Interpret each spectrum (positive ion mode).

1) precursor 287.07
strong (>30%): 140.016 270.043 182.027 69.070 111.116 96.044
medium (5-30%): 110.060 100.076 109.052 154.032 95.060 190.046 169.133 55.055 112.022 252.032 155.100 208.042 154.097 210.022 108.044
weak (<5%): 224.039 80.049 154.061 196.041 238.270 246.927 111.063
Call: Low-mass fragments fit 110.060 C6H8NO+, 108.044 C6H6NO+, 100.076 C5H10NO+, 96.044 C5H6NO+, 95.060 C5H7N2+, 69.070 C5H9+, 55.055 C4H7+. No formula scored well. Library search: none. RT 8.2 min.

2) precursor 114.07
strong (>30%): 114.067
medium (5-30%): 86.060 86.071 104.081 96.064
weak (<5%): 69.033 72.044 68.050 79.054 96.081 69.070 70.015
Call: No formula scored well. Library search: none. RT 8.1 min.

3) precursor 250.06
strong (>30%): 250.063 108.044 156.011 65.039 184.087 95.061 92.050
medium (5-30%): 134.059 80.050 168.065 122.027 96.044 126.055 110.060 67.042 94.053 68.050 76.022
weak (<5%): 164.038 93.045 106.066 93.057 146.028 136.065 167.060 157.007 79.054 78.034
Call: Low-mass fragments fit 168.065 C8H10NO3+, 126.055 C6H8NO2+, 110.060 C6H8NO+, 108.044 C6H6NO+, 96.044 C5H6NO+, 95.061 C5H7N2+, 92.050 C6H6N+, 80.050 C5H6N+, 68.050 C4H6N+, 65.039 C5H5+. No formula scored well. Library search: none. RT 8.1 min.

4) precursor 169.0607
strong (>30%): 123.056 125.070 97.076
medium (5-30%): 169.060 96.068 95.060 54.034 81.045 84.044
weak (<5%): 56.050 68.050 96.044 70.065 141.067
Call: Low-mass fragments fit 97.076 C5H9N2+, 95.060 C5H7N2+, 84.044 C4H6NO+, 81.045 C4H5N2+, 54.034 C3H4N+. No formula scored well. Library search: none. RT 8.2 min.

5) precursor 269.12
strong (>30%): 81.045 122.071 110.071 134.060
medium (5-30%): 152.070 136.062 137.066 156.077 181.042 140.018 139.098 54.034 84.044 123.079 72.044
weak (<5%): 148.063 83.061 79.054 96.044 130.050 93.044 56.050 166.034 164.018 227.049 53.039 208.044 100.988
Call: Low-mass fragments fit 139.098 C6H11N4+, 110.071 C5H8N3+, 81.045 C4H5N2+, 54.034 C3H4N+. Often a marker: 110.071 (histidine immonium); isomers are possible. No formula scored well. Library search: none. RT 8.1 min.

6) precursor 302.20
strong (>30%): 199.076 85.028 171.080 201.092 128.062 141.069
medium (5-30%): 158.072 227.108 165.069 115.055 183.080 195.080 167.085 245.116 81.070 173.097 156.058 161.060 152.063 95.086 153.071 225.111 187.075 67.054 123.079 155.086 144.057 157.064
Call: Likely calcium adduct ion: CaC14H32NO3+. Confidence 0.57. RT 8.1 min.

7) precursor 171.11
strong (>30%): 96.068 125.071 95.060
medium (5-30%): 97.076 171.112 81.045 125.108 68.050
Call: Low-mass fragments fit 125.071 C6H9N2O+, 97.076 C5H9N2+, 95.060 C5H7N2+. No formula scored well. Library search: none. RT 8.1 min.

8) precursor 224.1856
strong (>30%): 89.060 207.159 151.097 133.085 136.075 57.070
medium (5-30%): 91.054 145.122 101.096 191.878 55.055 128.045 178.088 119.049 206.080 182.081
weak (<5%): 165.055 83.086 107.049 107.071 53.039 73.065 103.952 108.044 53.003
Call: Low-mass fragments fit 151.097 C7H11N4+. No formula scored well. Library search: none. RT 8.1 min.

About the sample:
Organism: Homo sapiens
Mass spectrometer: Q Exactive
Study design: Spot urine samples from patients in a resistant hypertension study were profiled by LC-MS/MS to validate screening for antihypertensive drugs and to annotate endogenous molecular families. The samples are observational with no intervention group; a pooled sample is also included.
Method: pHILIC, Q Exactive, positive mode MS/MS
Smoking: NonSmoker
Material: urine
Clinical group: resistant hypertension patients
Extract: chloroform/methanol/water (1:3:1)
Dataset: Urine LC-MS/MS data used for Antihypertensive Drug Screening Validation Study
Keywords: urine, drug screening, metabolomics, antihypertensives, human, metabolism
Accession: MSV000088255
